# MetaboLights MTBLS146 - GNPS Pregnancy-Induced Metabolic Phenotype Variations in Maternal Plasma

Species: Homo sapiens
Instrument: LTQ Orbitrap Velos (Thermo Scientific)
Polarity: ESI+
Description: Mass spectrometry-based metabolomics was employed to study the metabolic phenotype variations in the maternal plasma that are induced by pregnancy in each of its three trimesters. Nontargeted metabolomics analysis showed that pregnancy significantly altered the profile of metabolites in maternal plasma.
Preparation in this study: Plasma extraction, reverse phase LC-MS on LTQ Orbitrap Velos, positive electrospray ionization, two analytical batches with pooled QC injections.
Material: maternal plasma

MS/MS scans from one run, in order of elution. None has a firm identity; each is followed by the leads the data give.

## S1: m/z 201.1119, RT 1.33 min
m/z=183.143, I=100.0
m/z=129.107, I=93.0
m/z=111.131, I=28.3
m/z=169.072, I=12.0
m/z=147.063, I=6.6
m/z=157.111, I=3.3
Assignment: Best ion formula, uncertain: C10H17O4+. This scan alone may not settle the call. Some main peaks are unassigned, so the spectrum may be mixed.

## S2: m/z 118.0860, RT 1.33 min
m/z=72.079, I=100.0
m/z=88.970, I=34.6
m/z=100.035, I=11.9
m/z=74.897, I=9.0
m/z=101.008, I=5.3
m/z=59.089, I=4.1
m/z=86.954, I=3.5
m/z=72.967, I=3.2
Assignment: Best ion formula, uncertain: C5H12NO2+.

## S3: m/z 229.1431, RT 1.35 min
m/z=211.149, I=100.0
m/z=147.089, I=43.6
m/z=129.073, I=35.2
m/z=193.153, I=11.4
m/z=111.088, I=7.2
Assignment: Ion formula C12H21O4+; adduct and structure open. This scan alone may not settle the call. Some main peaks are unassigned, so the spectrum may be mixed.

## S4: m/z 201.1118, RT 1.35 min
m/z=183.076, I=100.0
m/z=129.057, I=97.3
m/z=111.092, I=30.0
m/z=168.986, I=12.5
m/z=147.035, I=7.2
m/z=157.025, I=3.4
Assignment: Best ion formula, uncertain: C10H17O4+. This scan alone may not settle the call. Some main peaks are unassigned, so the spectrum may be mixed.

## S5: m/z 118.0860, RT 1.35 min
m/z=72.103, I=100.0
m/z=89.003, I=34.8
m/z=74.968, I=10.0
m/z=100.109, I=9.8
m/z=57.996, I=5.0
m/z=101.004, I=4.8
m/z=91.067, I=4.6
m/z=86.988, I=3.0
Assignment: Ion formula C5H12NO2+; adduct and structure open. Some main peaks are unassigned, so the spectrum may be mixed.

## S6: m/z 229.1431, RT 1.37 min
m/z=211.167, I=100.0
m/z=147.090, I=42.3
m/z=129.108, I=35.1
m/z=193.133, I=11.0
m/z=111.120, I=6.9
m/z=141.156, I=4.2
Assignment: Best ion formula, uncertain: C12H21O4+. This scan alone may not settle the call. Some main peaks are unassigned, so the spectrum may be mixed.

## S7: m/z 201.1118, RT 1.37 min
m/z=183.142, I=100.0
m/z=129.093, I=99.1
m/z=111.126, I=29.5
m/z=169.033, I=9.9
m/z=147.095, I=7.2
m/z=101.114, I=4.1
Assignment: Best ion formula, uncertain: C10H17O4+. This scan alone may not settle the call. Some main peaks are unassigned, so the spectrum may be mixed.

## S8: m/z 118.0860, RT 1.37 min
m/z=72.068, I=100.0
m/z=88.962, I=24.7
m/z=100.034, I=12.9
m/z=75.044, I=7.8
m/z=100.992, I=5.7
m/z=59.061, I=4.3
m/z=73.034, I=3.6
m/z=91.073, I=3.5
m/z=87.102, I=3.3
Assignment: Best ion formula, uncertain: C5H12NO2+. Some main peaks are unassigned, so the spectrum may be mixed.

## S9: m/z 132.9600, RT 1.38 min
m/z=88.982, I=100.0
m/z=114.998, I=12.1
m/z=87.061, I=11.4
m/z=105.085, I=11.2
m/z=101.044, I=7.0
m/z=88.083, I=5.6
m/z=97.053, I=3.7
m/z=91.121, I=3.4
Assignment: Likely inorganic or metal-containing ion. This scan alone may not settle the call. (p = 0.78)

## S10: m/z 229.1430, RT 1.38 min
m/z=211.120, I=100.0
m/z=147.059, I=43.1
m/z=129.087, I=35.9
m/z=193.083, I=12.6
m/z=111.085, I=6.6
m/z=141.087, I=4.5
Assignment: Best ion formula, uncertain: C12H21O4+. This scan alone may not settle the call. Some main peaks are unassigned, so the spectrum may be mixed.

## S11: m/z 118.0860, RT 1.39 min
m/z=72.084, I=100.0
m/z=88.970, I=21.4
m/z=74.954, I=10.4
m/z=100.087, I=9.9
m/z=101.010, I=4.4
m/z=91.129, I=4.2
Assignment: Ion formula C5H12NO2+; adduct and structure open.

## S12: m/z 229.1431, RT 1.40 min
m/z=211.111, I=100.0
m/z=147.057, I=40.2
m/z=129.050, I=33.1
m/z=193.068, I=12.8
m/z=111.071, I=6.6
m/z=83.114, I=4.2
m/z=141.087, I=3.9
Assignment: Ion formula C12H21O4+; adduct and structure open. This scan alone may not settle the call. Some main peaks are unassigned, so the spectrum may be mixed.

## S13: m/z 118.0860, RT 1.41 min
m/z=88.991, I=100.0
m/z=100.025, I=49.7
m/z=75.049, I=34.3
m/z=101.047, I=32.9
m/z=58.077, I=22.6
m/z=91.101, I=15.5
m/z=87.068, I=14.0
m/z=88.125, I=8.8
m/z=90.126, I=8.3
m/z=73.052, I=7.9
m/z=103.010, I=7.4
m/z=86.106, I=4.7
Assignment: Best ion formula, uncertain: C5H12NO2+. This scan alone may not settle the call. Some main peaks are unassigned, so the spectrum may be mixed.

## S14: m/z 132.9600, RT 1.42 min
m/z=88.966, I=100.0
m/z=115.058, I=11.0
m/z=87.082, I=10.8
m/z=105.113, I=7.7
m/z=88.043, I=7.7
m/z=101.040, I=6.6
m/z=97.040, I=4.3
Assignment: Likely inorganic or metal-containing ion. This scan alone may not settle the call. (p = 0.78)

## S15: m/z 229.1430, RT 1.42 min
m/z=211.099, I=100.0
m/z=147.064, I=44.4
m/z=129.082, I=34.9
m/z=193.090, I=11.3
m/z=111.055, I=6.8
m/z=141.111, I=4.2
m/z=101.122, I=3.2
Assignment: Best ion formula, uncertain: C12H21O4+. This scan alone may not settle the call. Some main peaks are unassigned, so the spectrum may be mixed.

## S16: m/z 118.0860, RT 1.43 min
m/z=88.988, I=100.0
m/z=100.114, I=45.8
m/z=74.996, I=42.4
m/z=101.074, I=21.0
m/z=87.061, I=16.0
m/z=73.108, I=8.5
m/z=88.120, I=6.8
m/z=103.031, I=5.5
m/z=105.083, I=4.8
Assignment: Best ion formula, uncertain: C5H12NO2+. Some main peaks are unassigned, so the spectrum may be mixed.

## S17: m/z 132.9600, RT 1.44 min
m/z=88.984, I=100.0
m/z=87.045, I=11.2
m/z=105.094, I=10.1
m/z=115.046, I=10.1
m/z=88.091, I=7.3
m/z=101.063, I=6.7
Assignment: Likely inorganic or metal-containing ion. This scan alone may not settle the call. (p = 0.78)

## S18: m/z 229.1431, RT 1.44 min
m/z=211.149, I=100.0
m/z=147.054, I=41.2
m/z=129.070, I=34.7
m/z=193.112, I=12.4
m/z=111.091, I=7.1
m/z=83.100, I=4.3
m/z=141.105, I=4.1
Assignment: Ion formula C12H21O4+; adduct and structure open. This scan alone may not settle the call. Some main peaks are unassigned, so the spectrum may be mixed.

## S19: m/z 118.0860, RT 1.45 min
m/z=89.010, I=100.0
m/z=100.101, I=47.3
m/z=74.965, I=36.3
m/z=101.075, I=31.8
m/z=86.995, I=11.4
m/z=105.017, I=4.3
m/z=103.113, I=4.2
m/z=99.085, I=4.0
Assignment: Best ion formula, uncertain: C5H12NO2+. Some main peaks are unassigned, so the spectrum may be mixed.

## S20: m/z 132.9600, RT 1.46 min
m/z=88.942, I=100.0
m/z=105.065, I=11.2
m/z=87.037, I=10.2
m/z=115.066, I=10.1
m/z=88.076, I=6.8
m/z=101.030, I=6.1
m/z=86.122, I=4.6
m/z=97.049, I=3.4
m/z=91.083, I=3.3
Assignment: Likely inorganic or metal-containing ion. This scan alone may not settle the call. (p = 0.78)

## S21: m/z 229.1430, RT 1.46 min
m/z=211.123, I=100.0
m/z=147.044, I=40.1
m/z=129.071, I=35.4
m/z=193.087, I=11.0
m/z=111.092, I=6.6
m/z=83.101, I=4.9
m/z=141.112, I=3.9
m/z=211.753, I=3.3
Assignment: Best ion formula, uncertain: C12H21O4+. This scan alone may not settle the call. Some main peaks are unassigned, so the spectrum may be mixed.

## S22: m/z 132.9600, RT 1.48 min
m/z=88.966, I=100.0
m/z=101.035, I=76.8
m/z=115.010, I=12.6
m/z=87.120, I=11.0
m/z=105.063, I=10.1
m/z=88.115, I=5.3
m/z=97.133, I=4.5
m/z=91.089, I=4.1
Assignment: Likely inorganic or metal-containing ion. This scan alone may not settle the call. (p = 0.78)

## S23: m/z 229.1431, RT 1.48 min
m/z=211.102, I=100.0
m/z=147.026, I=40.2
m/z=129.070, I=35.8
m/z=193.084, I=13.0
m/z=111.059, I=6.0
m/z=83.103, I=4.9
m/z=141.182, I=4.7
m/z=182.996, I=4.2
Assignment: Best ion formula, uncertain: C12H21O4+. This scan alone may not settle the call. Some main peaks are unassigned, so the spectrum may be mixed.

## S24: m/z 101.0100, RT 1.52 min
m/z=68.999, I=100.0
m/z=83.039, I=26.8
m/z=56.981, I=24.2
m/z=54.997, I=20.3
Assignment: Likely inorganic or metal-containing ion. This scan alone may not settle the call. (p = 0.78)

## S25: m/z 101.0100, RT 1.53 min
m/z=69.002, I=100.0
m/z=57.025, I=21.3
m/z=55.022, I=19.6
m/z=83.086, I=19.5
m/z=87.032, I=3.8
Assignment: Likely inorganic or metal-containing ion. This scan alone may not settle the call. (p = 0.78)
